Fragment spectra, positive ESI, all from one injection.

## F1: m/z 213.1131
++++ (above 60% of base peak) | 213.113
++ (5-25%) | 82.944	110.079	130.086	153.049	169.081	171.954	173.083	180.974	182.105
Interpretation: [M+H]+ of C12H12N4; best candidate, uncertain: Rabenzazole, Cc1cc(C)n(-c2nc3ccccc3[nH]2)n1. Retention 11.1 min.

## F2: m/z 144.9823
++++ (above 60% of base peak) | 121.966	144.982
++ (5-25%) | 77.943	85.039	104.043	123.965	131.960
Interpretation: Reads as inorganic or metal-containing ion. Estimated probability 0.80. Retention 11.1 min.

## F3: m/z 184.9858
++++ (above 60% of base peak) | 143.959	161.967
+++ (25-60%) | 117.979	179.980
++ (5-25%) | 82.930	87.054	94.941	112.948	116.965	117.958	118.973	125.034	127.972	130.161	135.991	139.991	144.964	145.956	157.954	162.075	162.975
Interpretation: Reads as inorganic or metal-containing ion. Estimated probability 0.80. Retention 11.2 min.

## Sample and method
MS platform: maXis
Run details: run type: pooled QC
Study: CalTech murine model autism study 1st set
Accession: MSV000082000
